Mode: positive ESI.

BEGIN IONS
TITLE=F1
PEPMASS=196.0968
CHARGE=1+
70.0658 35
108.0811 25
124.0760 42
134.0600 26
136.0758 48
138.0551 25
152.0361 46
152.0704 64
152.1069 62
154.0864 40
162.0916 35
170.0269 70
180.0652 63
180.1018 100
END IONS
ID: Ion C10H14NO3+, likely [M+H]+ of C10H13NO3; structure open. RT 439 s.
Annotated peaks: 70.0658: C4H8N+; 108.0811: C7H10N+; 124.0760: C7H10NO+; 134.0600: C8H8NO+; 136.0758: C8H10NO+; 138.0551: C7H8NO2+; 152.0704: C8H10NO2+; 152.1069: C9H14NO+; 154.0864: C8H12NO2+; 180.0652: C9H10NO3+

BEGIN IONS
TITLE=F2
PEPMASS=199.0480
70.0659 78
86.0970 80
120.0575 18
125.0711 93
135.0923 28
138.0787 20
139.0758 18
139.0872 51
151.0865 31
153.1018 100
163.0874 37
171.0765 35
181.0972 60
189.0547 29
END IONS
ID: No confident match or formula. RT 429 s.

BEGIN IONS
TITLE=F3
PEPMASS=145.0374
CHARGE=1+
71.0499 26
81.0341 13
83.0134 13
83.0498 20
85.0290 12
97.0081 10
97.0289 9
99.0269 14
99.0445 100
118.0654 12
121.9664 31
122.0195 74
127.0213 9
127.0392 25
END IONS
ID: Ion formula C6H6N2NaO+; adduct and structure open. This ion alone may not settle the call. Some main peaks are unassigned, so the spectrum may be mixed. RT 425 s.

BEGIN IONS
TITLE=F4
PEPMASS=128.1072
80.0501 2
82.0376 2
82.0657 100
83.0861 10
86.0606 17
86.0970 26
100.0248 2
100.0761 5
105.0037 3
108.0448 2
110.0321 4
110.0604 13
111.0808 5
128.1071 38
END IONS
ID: Ion C7H14NO+, likely [M+H]+ of C7H13NO; structure open. RT 410 s.
Annotated peaks: 82.0657: C5H8N+; 83.0861: C6H11+; 86.0606: C4H8NO+; 86.0970: C5H12N+; 100.0761: C5H10NO+; 111.0808: C7H11O+; 128.1071: C7H14NO+ (precursor)

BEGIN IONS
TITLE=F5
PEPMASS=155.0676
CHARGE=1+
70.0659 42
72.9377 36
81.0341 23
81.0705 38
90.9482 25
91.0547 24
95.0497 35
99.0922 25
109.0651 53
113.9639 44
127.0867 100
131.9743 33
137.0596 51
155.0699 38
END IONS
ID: Low-mass fragments fit 81.0341 C5H5O+. RT 403 s.

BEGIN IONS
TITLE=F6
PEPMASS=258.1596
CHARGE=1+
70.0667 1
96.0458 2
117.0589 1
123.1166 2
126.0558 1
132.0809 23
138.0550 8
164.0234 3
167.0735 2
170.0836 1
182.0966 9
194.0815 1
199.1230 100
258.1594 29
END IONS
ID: Formula candidates: C15H20N3O+, score 0.73. Top candidate: [M+H]+ of C15H19N3O. Assuming C15H20N3O+: main product ions: 199.1230 C13H15N2+, 182.0966 C13H12N+, 132.0809 C9H10N+. RT 405 s.

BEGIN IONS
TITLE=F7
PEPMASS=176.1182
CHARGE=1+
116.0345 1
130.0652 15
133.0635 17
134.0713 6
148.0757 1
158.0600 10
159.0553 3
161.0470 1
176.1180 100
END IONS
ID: Ion C10H14N3+, likely [M+H]+ of C10H13N3; structure open. RT 441 s.
Annotated peaks: 130.0652: C9H8N+; 133.0635: C7H7N3+•; 134.0713: C7H8N3+; 176.1180: C10H14N3+ (precursor)

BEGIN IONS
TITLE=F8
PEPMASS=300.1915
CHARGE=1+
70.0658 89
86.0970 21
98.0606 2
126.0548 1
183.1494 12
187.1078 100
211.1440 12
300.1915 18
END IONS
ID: Ion C14H26N3O4+, likely [M+H]+ of C14H25N3O4; structure open. Class: Carboxylic acids and derivatives. RT 408 s.
Candidates for C14H25N3O4 [M+H]+, with the chance of each: 16% Ile-Pro-Ala, CCC(C)C(N)C(=O)N1CCCC1C(=O)NC(C)C(=O)O; 11% Leu-Pro-Ala, CC(C)CC(N)C(=O)N1CCCC1C(=O)NC(C)C(=O)O; 73% something else
Annotated peaks: 70.0658: C4H8N+; 86.0970: C5H12N+; 183.1494: C10H19N2O+; 187.1078: C8H15N2O3+; 211.1440: C11H19N2O2+; 300.1915: C14H26N3O4+ (precursor)

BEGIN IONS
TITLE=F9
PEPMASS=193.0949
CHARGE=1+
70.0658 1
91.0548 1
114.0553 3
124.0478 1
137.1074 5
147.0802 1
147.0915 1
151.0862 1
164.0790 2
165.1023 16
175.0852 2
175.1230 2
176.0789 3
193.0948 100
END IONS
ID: Tentative composition C8H14N2NaO2+. This ion alone may not settle the call. RT 437 s.

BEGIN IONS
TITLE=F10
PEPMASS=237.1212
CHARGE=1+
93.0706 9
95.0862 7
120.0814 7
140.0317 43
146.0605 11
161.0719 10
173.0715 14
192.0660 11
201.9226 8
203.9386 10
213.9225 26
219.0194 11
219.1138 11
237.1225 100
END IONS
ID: Ion formula C10H18N2NaO3+; adduct and structure open. This ion alone may not settle the call. RT 409 s.

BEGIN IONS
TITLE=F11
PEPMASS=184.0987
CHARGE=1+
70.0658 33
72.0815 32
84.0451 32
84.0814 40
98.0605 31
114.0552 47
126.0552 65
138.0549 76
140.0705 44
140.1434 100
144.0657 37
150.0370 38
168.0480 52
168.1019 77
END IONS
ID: Low-mass fragments fit 144.0657 C6H10NO3+, 140.0705 C7H10NO2+, 138.0549 C7H8NO2+, 126.0552 C6H8NO2+, 114.0552 C5H8NO2+, 98.0605 C5H8NO+, 84.0814 C5H10N+, 84.0451 C4H6NO+, 72.0815 C4H10N+. Possible markers: 84.0814 (lysine or pipecolate immonium), 84.0451 (glutamate or glutamine fragment). RT 436 s.

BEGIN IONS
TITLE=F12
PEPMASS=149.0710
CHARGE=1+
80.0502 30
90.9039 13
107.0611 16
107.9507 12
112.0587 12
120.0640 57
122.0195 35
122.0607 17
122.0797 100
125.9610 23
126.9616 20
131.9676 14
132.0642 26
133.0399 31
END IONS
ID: Tentative composition C8H9N2O+. Some main peaks are unassigned, so the spectrum may be mixed. RT 395 s.

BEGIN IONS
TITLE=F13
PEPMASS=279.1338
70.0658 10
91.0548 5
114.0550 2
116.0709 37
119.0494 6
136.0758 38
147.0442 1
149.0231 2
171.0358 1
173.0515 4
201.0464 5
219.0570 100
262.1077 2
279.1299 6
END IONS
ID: Ion C14H19N2O4+, likely [M+H]+ of C14H18N2O4; structure open. RT 397 s.

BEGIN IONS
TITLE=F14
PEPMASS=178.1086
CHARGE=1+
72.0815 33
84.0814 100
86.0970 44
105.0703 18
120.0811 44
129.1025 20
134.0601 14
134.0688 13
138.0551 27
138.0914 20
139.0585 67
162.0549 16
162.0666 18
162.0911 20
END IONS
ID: Tentative composition C8H12N5+. The call may need more than this one scan. RT 443 s.

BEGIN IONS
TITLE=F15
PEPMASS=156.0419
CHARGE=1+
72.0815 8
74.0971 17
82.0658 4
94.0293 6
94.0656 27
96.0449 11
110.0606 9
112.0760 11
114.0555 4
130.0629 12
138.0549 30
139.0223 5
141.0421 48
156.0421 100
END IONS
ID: Tentative composition C8H7NNaO+. This ion alone may not settle the call. RT 423 s.

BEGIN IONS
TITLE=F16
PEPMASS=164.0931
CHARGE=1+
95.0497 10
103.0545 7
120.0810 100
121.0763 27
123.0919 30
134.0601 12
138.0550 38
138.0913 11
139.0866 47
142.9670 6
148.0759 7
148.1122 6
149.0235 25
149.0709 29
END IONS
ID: Low-mass fragments fit 123.0919 C7H11N2+, 121.0763 C7H9N2+, 120.0810 C8H10N+, 103.0545 C8H7+, 95.0497 C6H7O+. Possible markers: 120.0810 (phenylalanine immonium). RT 436 s.

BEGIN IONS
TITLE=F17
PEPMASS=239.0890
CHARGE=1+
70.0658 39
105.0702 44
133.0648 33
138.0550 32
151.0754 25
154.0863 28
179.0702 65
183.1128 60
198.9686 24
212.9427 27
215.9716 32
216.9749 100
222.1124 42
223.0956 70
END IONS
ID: Low-mass fragments fit 70.0658 C4H8N+. Possible markers: 70.0658 (proline immonium). RT 440 s.

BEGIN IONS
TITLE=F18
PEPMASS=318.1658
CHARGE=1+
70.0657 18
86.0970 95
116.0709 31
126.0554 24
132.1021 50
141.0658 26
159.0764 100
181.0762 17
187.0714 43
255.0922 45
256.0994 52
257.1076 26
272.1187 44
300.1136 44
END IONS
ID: Tentative composition C13H24N3O6+. RT 433 s.
Candidates for C13H23N3O6 [M+H]+, with the chance of each: 18% Gly-Glu-Leu, CC(C)CC(NC(=O)C(CCC(=O)O)NC(=O)CN)C(=O)O; 10% Asp-Ala-Ile, CCC(C)C(NC(=O)C(C)NC(=O)C(N)CC(=O)O)C(=O)O; 6% Asp-Ala-Leu, CC(C)CC(NC(=O)C(C)NC(=O)C(N)CC(=O)O)C(=O)O; 5% Gly-Glu-Ile, CCC(C)C(NC(=O)C(CCC(=O)O)NC(=O)CN)C(=O)O; 5% Ala-Asp-Ile, CCC(C)C(NC(=O)C(CC(=O)O)NC(=O)C(C)N)C(=O)O; 56% something else
Annotated peaks: 70.0657: C4H8N+; 86.0970: C5H12N+; 116.0709: C5H10NO2+; 126.0554: C6H8NO2+; 132.1021: C6H14NO2+; 141.0658: C6H9N2O2+; 159.0764: C6H11N2O3+; 187.0714: C7H11N2O4+

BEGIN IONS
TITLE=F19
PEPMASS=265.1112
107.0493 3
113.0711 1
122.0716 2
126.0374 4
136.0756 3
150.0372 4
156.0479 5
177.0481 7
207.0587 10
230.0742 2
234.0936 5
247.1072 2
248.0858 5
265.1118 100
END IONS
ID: Losses from the precursor: NH3 to 248.0858, H2O + NH3 to 230.0742. Formula candidates: C12H17N4OS+, score 0.84. Top candidate: [M+H]+ of C12H16N4OS. Assuming C12H17N4OS+: assigned ions: 248.0858 C12H14N3OS+, 230.0742 C12H12N3S+, 207.0587 C10H11N2OS+, 177.0481 C9H9N2S+, 156.0479 C7H10NOS+, 150.0372 C8H8NS+, 136.0756 C8H10NO+, 126.0374 C6H8NS+, 122.0716 C6H8N3+, 113.0711 C5H9N2O+, 107.0493 C7H7O+. RT 401 s.

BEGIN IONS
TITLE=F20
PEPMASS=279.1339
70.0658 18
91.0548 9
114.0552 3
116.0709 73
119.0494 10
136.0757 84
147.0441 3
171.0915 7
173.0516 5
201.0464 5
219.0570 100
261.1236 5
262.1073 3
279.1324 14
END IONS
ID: [M+H]+ of C14H18N2O4; a weak lead is tyrosyl-proline, NC(Cc1ccc(O)cc1)C(=O)N1CCCC1C(=O)O or something close to it. Class: Carboxylic acids and derivatives. RT 420 s.
Candidates for C14H18N2O4 [M+H]+, with the chance of each: 70% tyrosyl-proline, NC(Cc1ccc(O)cc1)C(=O)N1CCCC1C(=O)O; 30% something else
Annotated peaks: 70.0658: C4H8N+; 91.0548: C7H7+; 116.0709: C5H10NO2+; 119.0494: C8H7O+; 136.0757: C8H10NO+; 171.0915: C11H11N2+; 261.1236: C14H17N2O3+; 279.1324: C14H19N2O4+ (precursor)

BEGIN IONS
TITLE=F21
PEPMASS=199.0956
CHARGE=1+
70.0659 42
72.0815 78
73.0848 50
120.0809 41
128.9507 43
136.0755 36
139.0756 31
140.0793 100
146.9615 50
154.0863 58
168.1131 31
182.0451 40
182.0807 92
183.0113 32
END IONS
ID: Losses from the precursor: C2H4O2 to 139.0756. Low-mass fragments fit 154.0863 C8H12NO2+, 136.0755 C8H10NO+, 120.0809 C8H10N+. Possible markers: 136.0755 (tyrosine immonium), 120.0809 (phenylalanine immonium). RT 441 s.

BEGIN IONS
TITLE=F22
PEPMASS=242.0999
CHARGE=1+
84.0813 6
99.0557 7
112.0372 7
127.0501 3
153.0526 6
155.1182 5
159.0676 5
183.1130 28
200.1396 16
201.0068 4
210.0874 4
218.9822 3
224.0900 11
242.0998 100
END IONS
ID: Ion formula C9H17NNaO5+; adduct and structure open. RT 413 s.

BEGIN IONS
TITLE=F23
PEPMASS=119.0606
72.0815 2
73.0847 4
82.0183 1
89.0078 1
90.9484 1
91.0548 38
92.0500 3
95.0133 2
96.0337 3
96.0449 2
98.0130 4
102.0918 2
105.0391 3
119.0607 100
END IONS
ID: Tentative composition C7H7N2+. Possibly formed in the source. RT 393 s.

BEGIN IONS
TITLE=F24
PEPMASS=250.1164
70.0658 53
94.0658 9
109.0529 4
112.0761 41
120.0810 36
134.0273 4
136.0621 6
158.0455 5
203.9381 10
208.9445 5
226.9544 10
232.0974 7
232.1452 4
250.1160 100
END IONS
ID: Ion C10H17N3NaO3+, likely [M+Na]+ of C10H17N3O3; structure open. Class: Carboxylic acids and derivatives. This ion alone may not settle the call. RT 429 s.
Annotated peaks: 70.0658: C4H8N+; 94.0658: C6H8N+; 112.0761: C6H10NO+; 120.0810: C8H10N+; 250.1160: C10H17N3NaO3+ (precursor)

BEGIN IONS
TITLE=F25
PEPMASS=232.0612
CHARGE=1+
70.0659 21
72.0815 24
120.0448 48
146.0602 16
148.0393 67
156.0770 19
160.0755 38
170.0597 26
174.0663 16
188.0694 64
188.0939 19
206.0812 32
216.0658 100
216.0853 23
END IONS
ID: Losses from the precursor: C3H2O3 to 146.0602. Low-mass fragments fit 156.0770 C6H10N3O2+. RT 399 s.

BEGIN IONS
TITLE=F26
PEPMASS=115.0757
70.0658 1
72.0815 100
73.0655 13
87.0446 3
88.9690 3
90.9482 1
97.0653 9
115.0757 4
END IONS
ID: Ion C6H11O2+, likely [M+H]+ of C6H10O2; structure open. Some main peaks are unassigned, so the spectrum may be mixed. RT 426 s.

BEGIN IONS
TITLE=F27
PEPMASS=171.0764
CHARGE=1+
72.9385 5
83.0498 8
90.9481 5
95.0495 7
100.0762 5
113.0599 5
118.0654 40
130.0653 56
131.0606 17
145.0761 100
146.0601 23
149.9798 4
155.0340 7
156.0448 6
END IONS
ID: Ion formula C7H11N2O3+; adduct and structure open. This scan alone may not settle the call. Some main peaks are unassigned, so the spectrum may be mixed. RT 424 s.

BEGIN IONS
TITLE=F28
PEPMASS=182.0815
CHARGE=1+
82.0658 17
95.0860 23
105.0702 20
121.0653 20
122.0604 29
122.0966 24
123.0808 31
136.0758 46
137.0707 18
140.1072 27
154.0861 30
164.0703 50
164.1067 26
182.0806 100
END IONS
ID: Ion C9H12NO3+, likely [M+H]+ of C9H11NO3; structure open. RT 401 s.
Candidates for C9H11NO3 [M+H]+, with the chance of each: 16% Tyrosine, NC(Cc1ccc(O)cc1)C(=O)O; 4% CNC1=CC2OC2(C=CC(=O)O)C1; 3% CC12CCC(O1)C1C(=O)NC(=O)C12; 77% something else
Annotated peaks: 82.0658: C5H8N+; 95.0860: C7H11+; 105.0702: C8H9+; 121.0653: C8H9O+; 122.0604: C7H8NO+; 123.0808: C8H11O+; 136.0758: C8H10NO+; 154.0861: C8H12NO2+; 164.0703: C9H10NO2+; 182.0806: C9H12NO3+ (precursor)

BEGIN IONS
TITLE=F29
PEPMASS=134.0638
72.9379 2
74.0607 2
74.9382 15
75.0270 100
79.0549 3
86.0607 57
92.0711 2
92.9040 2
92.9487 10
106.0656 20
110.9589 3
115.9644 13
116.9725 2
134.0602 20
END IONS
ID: Losses from the precursor: CH4S to 86.0607. Low-mass fragments fit 86.0607 C4H8NO+. RT 414 s.

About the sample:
Organism or sample type: Streptomyces sp. 11-1-2
Instrument: Q Exactive
Sample: material: agar culture ethyl acetate extract; medium: modified maltose-yeast extract-malt extract agar; strain: 11-1-2; genotype: wild type; time: 14 days
Study: Metabolomics of plant pathogen Streptomyces sp. 11-1-2
